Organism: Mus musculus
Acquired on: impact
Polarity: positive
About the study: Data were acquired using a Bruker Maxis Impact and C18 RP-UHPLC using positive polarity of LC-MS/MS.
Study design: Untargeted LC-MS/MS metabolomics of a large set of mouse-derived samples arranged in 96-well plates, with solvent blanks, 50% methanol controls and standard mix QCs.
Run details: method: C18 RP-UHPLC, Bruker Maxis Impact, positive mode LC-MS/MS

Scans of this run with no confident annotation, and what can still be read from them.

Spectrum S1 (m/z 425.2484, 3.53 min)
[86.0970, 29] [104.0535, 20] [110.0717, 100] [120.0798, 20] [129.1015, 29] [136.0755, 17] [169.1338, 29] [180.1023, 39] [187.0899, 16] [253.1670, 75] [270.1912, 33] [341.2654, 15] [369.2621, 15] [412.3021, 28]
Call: By mass alone: 86.0970 C5H12N+. Commonly read as 86.0970 (leucine or isoleucine immonium), though other structures fit. No formula scored well. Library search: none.

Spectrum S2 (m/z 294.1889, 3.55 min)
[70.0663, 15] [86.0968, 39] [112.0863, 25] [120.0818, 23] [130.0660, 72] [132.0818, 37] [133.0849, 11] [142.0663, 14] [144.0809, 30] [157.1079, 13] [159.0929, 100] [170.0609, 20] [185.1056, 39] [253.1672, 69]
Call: By mass alone: 86.0968 C5H12N+, 70.0663 C4H8N+. Commonly read as 86.0968 (leucine or isoleucine immonium), 70.0663 (proline immonium), though other structures fit. No formula scored well. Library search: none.

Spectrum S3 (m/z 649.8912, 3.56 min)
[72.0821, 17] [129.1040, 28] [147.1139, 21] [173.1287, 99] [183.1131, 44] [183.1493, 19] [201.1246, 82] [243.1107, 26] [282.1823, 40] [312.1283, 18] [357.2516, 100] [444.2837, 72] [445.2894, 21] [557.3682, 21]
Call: By mass alone: 72.0821 C4H10N+. No formula scored well. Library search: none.

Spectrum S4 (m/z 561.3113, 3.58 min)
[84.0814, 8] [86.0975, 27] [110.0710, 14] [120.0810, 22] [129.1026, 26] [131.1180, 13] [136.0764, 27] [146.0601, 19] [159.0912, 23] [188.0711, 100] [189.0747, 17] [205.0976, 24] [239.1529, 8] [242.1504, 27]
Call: By mass alone: 86.0975 C5H12N+, 84.0814 C5H10N+. Commonly read as 86.0975 (leucine or isoleucine immonium), though other structures fit. No formula scored well. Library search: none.

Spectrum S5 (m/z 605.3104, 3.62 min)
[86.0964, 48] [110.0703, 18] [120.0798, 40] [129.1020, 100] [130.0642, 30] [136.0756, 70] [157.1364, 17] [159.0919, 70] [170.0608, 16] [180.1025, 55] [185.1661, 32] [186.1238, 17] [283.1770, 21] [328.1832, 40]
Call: By mass alone: 86.0964 C5H12N+. Commonly read as 86.0964 (leucine or isoleucine immonium), though other structures fit. No formula scored well. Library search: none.

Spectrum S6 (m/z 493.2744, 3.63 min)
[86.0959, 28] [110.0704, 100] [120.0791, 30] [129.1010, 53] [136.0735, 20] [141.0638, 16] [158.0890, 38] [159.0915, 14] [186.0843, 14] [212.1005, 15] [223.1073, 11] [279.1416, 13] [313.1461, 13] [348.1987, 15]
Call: By mass alone: 86.0959 C5H12N+. Commonly read as 86.0959 (leucine or isoleucine immonium), though other structures fit. No formula scored well. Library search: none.

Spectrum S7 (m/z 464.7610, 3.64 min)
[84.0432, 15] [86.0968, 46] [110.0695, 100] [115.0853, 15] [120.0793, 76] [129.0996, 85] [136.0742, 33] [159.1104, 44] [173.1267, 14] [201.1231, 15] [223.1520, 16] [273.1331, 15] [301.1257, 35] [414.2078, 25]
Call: By mass alone: 115.0853 C5H11N2O+, 86.0968 C5H12N+. Commonly read as 86.0968 (leucine or isoleucine immonium), though other structures fit. No formula scored well. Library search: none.

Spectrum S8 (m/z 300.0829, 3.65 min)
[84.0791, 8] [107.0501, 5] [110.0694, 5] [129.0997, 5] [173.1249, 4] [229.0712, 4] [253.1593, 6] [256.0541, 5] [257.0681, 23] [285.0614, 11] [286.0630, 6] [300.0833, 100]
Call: By mass alone: 84.0791 C5H10N+. Commonly read as 84.0791 (lysine or pipecolate immonium), though other structures fit. No formula scored well. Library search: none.
